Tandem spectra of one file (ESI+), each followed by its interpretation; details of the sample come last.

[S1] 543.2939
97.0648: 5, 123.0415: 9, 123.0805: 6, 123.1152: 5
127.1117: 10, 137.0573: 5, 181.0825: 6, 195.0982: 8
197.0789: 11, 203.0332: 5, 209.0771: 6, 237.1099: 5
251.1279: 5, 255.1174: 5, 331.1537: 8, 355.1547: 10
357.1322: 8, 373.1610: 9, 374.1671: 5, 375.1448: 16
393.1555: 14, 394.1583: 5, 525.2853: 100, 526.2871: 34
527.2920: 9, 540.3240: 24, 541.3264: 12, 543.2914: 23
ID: Small ions: 127.1117 C8H15O+, 97.0648 C6H9O+. It comes off at 6.1 min.

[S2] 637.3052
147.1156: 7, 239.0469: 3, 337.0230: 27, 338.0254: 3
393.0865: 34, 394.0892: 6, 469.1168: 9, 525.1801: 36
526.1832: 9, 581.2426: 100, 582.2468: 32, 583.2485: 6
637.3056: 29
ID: Tentative composition C33H51O8P2+. It comes off at 6.1 min.
Peak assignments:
- 147.1156 C11H15+
- 393.0865 C15H23O8P2+
- 469.1168 C21H27O8P2+ (C12H24 lost)
- 525.1801 C25H35O8P2+ (C8H16 lost)
- 581.2426 C29H43O8P2+ (C4H8 lost)
- 637.3056 C33H51O8P2+ (precursor)
Possible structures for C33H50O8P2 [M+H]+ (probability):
- CC(C)(C)c1ccc(OP2(=O)OCC3(CO2)COP(=O)(Oc2ccc(C(C)(C)C)cc2C(C)(C)C)OC3)c(C(C)(C)C)c1 0.47
- not listed 0.53

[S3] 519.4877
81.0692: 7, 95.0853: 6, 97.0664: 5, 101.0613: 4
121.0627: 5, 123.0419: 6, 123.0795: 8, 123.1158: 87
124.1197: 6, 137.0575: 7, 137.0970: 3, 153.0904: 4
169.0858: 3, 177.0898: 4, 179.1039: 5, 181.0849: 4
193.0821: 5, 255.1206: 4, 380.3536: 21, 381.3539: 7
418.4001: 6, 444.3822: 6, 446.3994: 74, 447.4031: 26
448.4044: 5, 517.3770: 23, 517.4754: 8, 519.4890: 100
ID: C33H63N2O2+; most likely C33H62N2O2 as [M+H]+. No structure assigned. A better scan would help confirm this. It comes off at 6.1 min.
Peak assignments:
- 81.0692 C6H9+
- 95.0853 C7H11+
- 123.1158 C9H15+
- 153.0904 C9H13O2+
- 177.0898 C11H13O2+
- 446.3994 C29H52NO2+ (C4H11N lost)
- 519.4890 C33H63N2O2+ (precursor)
Possible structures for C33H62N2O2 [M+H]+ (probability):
- CCCCCCCCCCCCCCCCCCCCC1CC(=O)N(C2CC(C)(C)NC(C)(C)C2)C1=O (in silico) 0.13
- not listed 0.87

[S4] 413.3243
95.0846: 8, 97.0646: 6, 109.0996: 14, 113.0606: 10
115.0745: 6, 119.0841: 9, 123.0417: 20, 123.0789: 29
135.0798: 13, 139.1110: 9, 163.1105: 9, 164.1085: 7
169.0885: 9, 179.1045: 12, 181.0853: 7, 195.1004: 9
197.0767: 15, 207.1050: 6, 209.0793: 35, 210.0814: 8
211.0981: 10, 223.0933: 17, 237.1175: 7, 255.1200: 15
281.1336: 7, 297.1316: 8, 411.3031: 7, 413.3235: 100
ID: Small ions: 97.0646 C6H9O+, 95.0846 C7H11+. It comes off at 6.1 min.

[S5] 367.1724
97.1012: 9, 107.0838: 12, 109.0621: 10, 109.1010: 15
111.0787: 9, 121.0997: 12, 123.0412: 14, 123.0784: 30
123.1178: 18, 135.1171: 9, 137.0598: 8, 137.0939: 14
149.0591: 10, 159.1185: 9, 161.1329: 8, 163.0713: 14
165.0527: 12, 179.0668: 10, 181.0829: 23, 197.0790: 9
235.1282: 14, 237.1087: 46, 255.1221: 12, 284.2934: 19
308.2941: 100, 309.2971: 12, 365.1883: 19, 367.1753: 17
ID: Tentative composition C17H28NaO7+. A better scan would help confirm this. It comes off at 6.2 min.
Peak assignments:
- 97.1012 C7H13+
- 109.0621 C5H10NaO+
- 109.1010 C8H13+
- 121.0997 C9H13+
- 135.1171 C10H15+
- 137.0598 C8H9O2+
- 137.0939 C7H14NaO+
- 149.0591 C9H9O2+
- 163.0713 C8H12NaO2+
- 179.0668 C8H12NaO3+ (C9H16O4 lost)
- 181.0829 C8H14NaO3+ (C9H14O4 lost)
- 197.0790 C10H13O4+ (C7H15NaO3 lost)
- 235.1282 C12H20NaO3+ (C5H8O4 lost)
- 237.1087 C11H18NaO4+ (C6H10O3 lost)
- 255.1221 C13H19O5+ (C4H9NaO2 lost)
- 367.1753 C17H28NaO7+ (precursor)

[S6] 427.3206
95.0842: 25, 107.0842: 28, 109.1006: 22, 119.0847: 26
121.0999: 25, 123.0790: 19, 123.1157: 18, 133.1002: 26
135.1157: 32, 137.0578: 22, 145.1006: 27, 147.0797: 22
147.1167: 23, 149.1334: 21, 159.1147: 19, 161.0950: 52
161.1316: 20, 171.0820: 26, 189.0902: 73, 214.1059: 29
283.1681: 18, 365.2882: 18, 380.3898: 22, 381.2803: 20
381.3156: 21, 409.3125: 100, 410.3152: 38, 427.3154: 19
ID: Ion formula C28H43O3+; adduct and structure open. Class: Steroids and steroid derivatives. It comes off at 6.2 min.
Peak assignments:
- 95.0842 C7H11+
- 107.0842 C8H11+
- 109.1006 C8H13+
- 119.0847 C9H11+
- 121.0999 C9H13+
- 123.1157 C9H15+
- 133.1002 C10H13+
- 135.1157 C10H15+
- 145.1006 C11H13+
- 147.0797 C10H11O+
- 147.1167 C11H15+
- 161.0950 C11H13O+
- 161.1316 C12H17+
- 189.0902 C12H13O2+
- 283.1681 C19H23O2+ (C9H20O lost)
- 381.3156 C27H41O+ (CH2O2 lost)
- 427.3154 C28H43O3+ (precursor)

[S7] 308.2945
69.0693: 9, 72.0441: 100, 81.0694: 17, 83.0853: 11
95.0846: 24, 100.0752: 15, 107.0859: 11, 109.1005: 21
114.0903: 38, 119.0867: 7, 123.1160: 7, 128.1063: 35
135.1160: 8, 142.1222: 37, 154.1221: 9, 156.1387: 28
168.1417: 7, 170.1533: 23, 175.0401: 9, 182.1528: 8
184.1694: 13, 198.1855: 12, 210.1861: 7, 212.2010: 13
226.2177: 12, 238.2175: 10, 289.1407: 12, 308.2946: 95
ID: Tentatively the lipid FA 18:2 amide of dimethylamine (C20H37NO, [M+H]+). It comes off at 6.2 min.
Peak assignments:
- 69.0693 C5H9+
- 72.0441 C3H6NO+
- 81.0694 C6H9+
- 83.0853 C6H11+
- 95.0846 C7H11+
- 100.0752 C5H10NO+
- 107.0859 C8H11+
- 109.1005 C8H13+ (C12H25NO lost)
- 114.0903 C6H12NO+ (C14H26 lost)
- 123.1160 C9H15+ (C11H23NO lost)
- 128.1063 C7H14NO+ (C13H24 lost)
- 135.1160 C10H15+ (C10H23NO lost)
- 142.1222 C8H16NO+ (C12H22 lost)
- 154.1221 C9H16NO+ (C11H22 lost)
- 170.1533 C10H20NO+ (C10H18 lost)
- 182.1528 C11H20NO+ (C9H18 lost)
- 184.1694 C11H22NO+ (C9H16 lost)
- 212.2010 C13H26NO+ (C7H12 lost)
- 308.2946 C20H38NO+ (precursor)

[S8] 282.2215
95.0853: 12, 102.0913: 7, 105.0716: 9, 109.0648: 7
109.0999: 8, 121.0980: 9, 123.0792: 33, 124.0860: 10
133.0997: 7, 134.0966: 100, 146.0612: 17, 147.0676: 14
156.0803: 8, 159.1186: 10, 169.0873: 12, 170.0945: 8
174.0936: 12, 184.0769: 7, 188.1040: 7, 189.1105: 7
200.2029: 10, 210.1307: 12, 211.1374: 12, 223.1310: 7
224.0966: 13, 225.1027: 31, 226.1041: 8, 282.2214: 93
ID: C20H28N+; most likely C20H27N as [M+H]+. No structure assigned. It comes off at 6.2 min.

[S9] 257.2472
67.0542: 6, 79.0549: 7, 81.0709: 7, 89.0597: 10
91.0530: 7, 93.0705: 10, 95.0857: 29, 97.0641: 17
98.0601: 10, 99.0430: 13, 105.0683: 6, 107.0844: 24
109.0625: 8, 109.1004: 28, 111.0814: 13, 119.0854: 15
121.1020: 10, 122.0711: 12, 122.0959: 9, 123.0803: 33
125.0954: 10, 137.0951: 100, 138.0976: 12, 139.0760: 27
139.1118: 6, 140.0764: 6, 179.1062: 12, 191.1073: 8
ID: C16H33O2+; most likely C16H32O2 as [M+H]+. No structure assigned. It comes off at 6.3 min.

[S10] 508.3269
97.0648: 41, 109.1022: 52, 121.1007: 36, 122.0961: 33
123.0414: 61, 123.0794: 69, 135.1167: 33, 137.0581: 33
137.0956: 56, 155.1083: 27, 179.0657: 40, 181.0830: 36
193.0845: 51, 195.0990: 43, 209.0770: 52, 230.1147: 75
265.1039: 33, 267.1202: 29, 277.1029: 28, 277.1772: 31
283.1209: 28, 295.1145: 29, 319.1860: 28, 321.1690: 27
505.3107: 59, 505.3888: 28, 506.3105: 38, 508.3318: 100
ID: Tentative composition C28H46NO7+. It comes off at 6.3 min.

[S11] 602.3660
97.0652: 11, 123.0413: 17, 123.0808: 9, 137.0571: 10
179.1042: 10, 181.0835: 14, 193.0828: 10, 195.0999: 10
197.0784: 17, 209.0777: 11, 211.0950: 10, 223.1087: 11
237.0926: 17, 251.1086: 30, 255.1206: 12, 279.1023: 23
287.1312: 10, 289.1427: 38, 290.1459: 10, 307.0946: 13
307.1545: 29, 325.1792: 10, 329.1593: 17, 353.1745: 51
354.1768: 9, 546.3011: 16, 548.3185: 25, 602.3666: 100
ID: Mass differences fit C4H8 to 546.3011. Small ions: 97.0652 C6H9O+. It comes off at 6.3 min.

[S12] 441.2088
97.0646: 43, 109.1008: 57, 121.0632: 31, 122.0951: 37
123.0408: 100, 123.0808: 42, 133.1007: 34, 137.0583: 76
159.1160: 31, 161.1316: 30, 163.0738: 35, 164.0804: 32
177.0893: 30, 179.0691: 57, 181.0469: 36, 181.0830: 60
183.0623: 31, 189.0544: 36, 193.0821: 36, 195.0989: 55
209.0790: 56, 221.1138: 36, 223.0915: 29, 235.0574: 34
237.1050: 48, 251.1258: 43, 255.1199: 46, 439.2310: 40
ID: C20H34NaO9+; most likely C20H34O9 as [M+Na]+. No structure assigned. A better scan would help confirm this. It comes off at 6.4 min.
Peak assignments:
- 97.0646 C6H9O+
- 109.1008 C8H13+
- 133.1007 C10H13+
- 137.0583 C8H9O2+
- 159.1160 C12H15+
- 161.1316 C12H17+
- 163.0738 C10H11O2+
- 177.0893 C11H13O2+
- 179.0691 C10H11O3+
- 181.0469 C7H10NaO4+
- 181.0830 C8H14NaO3+
- 183.0623 C7H12NaO4+
- 189.0544 C11H9O3+
- 193.0821 C9H14NaO3+
- 195.0989 C9H16NaO3+
- 221.1138 C11H18NaO3+
- 235.0574 C10H12NaO5+
- 251.1258 C14H19O4+ (C6H15NaO5 lost)
- 255.1199 C11H20NaO5+ (C9H14O4 lost)

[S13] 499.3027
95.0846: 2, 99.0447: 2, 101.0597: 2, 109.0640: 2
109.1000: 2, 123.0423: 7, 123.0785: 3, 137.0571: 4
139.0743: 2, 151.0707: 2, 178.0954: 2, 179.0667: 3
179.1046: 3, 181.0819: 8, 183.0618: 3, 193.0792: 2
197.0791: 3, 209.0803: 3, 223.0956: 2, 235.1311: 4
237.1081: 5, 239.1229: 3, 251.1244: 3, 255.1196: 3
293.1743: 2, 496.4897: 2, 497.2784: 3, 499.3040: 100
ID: C28H44NaO6+; most likely C28H44O6 as [M+Na]+. No structure assigned. Another ion of the same compound would help confirm this. It comes off at 6.4 min.
Peak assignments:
- 95.0846 C7H11+
- 101.0597 C5H9O2+
- 109.0640 C7H9O+
- 109.1000 C8H13+
- 137.0571 C6H10NaO2+
- 139.0743 C8H11O2+
- 179.0667 C8H12NaO3+
- 181.0819 C8H14NaO3+
- 183.0618 C7H12NaO4+
- 197.0791 C10H13O4+
- 223.0956 C12H15O4+
- 235.1311 C14H19O3+
- 237.1081 C11H18NaO4+
- 251.1244 C12H20NaO4+
- 255.1196 C11H20NaO5+
- 293.1743 C17H25O4+
- 499.3040 C28H44NaO6+ (precursor)

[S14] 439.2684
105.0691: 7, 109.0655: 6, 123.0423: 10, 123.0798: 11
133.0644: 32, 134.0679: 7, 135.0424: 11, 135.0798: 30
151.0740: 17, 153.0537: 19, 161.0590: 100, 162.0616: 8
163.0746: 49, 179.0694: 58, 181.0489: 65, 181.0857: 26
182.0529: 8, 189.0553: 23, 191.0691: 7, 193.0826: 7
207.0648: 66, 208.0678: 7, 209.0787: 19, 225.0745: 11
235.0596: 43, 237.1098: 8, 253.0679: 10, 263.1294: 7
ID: C24H39O7+; most likely C24H38O7 as [M+H]+. No structure assigned. It comes off at 6.4 min.
Peak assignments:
- 105.0691 C8H9+
- 133.0644 C9H9O+
- 135.0798 C9H11O+
- 151.0740 C9H11O2+
- 153.0537 C8H9O3+
- 161.0590 C10H9O2+
- 163.0746 C10H11O2+
- 179.0694 C10H11O3+
- 181.0489 C9H9O4+
- 181.0857 C10H13O3+
- 191.0691 C11H11O3+
- 207.0648 C11H11O4+
- 225.0745 C11H13O5+
- 235.0596 C12H11O5+
- 237.1098 C13H17O4+

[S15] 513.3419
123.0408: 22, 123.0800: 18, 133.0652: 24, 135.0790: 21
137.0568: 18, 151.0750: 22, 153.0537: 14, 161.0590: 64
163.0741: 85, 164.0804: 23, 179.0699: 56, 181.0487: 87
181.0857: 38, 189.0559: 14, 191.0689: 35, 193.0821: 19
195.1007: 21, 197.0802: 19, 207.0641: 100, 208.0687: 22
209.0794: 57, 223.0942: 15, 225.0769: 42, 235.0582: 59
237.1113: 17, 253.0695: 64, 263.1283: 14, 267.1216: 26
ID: C28H49O8+; most likely C28H48O8 as [M+H]+. No structure assigned. It comes off at 6.4 min.
Peak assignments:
- 133.0652 C9H9O+
- 135.0790 C9H11O+
- 151.0750 C9H11O2+
- 153.0537 C8H9O3+
- 161.0590 C10H9O2+
- 163.0741 C10H11O2+
- 179.0699 C10H11O3+
- 181.0487 C9H9O4+
- 181.0857 C10H13O3+
- 191.0689 C11H11O3+
- 195.1007 C11H15O3+
- 197.0802 C10H13O4+
- 207.0641 C11H11O4+
- 235.0582 C12H11O5+
- 237.1113 C13H17O4+
- 253.0695 C12H13O6+
- 267.1216 C14H19O5+

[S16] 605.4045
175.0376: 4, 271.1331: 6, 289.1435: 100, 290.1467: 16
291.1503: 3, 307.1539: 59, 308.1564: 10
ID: Tentative composition C35H57O8+. It comes off at 6.5 min.
Peak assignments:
- 175.0376 C10H7O3+
- 271.1331 C17H19O3+
- 289.1435 C17H21O4+
- 307.1539 C17H23O5+

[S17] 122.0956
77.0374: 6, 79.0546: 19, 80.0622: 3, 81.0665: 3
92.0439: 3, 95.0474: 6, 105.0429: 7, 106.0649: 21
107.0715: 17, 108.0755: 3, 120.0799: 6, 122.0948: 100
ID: Tentative composition C8H12N+. A better scan would help confirm this. It comes off at 6.5 min.
Peak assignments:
- 77.0374 C6H5+ (C2H7N lost)
- 79.0546 C6H7+ (C2H5N lost)
- 106.0649 C7H8N+ (CH4 lost)
- 107.0715 C7H9N+•
- 122.0948 C8H12N+ (precursor)
Possible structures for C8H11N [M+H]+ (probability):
- 2,4,6-Trimethylpyridine, Cc1cc(C)nc(C)c1 0.21
- not listed 0.79

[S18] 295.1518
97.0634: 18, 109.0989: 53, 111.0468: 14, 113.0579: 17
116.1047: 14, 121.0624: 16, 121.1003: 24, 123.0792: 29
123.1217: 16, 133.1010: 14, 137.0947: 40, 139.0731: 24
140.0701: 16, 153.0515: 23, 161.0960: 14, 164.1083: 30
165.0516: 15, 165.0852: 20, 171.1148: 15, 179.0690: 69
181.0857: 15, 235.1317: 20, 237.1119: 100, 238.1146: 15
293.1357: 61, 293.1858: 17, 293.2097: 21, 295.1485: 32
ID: Small ions: 133.1010 C10H13+, 121.1003 C9H13+. It comes off at 6.5 min.

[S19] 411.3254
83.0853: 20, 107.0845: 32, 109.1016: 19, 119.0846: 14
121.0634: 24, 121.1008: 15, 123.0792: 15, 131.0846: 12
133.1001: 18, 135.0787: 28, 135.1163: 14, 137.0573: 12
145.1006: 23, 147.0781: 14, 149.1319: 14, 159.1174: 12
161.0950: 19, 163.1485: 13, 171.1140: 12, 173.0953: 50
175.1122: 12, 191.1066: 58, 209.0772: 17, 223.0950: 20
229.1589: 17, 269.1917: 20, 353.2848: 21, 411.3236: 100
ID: Tentative composition C28H43O2+. It comes off at 6.5 min.
Peak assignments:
- 83.0853 C6H11+
- 107.0845 C8H11+
- 109.1016 C8H13+
- 119.0846 C9H11+
- 121.0634 C8H9O+
- 121.1008 C9H13+
- 131.0846 C10H11+
- 133.1001 C10H13+
- 135.1163 C10H15+
- 145.1006 C11H13+
- 149.1319 C11H17+
- 161.0950 C11H13O+
- 173.0953 C12H13O+
- 191.1066 C12H15O2+
- 229.1589 C16H21O+ (C12H22O lost)
- 411.3236 C28H43O2+ (precursor)
Possible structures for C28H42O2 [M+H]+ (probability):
- CC(C)C(C)C=CC(C)C1CCC2C3=C(CCC21C)C1(C)CCC(O)CC1=CC3=O 0.14
- C=C(CCC(C)(O)C1CCC2C3CCC4=CC(=O)C=CC4(C)C3CCC21C)C(C)C 0.07
- not listed 0.79

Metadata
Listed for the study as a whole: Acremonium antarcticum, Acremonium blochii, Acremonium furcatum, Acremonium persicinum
MS platform: impact HD
Preparation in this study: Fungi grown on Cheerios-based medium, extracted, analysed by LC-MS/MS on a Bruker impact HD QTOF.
Medium: Cheerios-based medium
Method: LC-MS/MS, Bruker impact HD
Study: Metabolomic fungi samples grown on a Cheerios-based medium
Keywords: Metabolomic, fungi, Microbes, Cheerios
